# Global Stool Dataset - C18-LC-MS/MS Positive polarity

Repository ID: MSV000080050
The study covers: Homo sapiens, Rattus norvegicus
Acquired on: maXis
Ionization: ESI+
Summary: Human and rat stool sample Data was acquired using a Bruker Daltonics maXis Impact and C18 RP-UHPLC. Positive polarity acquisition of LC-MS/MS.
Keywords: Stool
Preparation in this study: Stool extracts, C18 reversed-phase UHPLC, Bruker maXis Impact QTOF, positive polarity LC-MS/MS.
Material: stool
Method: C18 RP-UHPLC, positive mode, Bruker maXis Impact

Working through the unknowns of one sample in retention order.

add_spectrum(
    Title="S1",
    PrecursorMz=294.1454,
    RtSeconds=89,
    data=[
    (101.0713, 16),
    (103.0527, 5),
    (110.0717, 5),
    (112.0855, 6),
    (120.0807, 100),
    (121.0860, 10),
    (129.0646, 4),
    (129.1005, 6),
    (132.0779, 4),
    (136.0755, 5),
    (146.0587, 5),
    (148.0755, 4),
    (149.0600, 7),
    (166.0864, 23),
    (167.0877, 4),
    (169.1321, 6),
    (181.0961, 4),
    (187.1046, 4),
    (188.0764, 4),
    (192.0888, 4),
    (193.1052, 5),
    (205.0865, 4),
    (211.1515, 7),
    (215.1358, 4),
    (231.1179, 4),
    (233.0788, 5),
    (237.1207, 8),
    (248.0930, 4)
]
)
C14H20N3O4+; most likely C14H19N3O4 as [M+H]+. No structure assigned. Likely class: Carboxylic acids and derivatives.
Candidates for C14H19N3O4 [M+H]+, with the chance of each: Ala-Gly-Phe, CC(N)C(=O)NCC(=O)NC(Cc1ccccc1)C(=O)O: 10%; NCC(=O)NCCC(=O)NC(Cc1ccccc1)C(=O)O: 4%; something else: 86%
Annotated peaks: 101.0713 C4H9N2O+; 103.0527 C8H7+; 110.0717 C5H8N3+; 112.0855 C5H10N3+; 120.0807 C8H10N+; 129.0646 C5H9N2O2+; 136.0755 C8H10NO+; 146.0587 C9H8NO+; 148.0755 C9H10NO+; 149.0600 C9H9O2+; 166.0864 C9H12NO2+; 169.1321 C9H17N2O+; 205.0865 C12H13O3+ (loss of C2H7N3O); 248.0930 C13H14NO4+ (loss of CH6N2)

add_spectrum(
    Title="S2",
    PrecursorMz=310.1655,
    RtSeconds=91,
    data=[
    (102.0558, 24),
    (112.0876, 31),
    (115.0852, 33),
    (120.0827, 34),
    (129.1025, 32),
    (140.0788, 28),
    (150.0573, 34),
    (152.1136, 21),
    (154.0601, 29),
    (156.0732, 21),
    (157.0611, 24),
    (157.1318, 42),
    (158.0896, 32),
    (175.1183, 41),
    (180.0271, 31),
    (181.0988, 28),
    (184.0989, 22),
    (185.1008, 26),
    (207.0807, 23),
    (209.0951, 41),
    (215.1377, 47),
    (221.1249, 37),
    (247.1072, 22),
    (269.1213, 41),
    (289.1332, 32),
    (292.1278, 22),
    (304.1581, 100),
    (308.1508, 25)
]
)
Small ions: 115.0852 C5H11N2O+, 102.0558 C4H8NO2+.

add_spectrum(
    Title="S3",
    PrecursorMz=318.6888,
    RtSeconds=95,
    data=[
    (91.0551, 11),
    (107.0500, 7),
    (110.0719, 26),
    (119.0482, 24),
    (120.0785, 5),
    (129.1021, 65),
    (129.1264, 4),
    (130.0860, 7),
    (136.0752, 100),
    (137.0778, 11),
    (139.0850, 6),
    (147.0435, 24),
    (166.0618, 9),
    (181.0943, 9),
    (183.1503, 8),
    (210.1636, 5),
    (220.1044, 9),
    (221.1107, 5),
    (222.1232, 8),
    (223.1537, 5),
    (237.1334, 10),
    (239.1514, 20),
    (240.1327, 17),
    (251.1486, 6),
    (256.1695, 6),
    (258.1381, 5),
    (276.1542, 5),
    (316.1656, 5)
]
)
Small ions: 107.0500 C7H7O+, 91.0551 C7H7+.
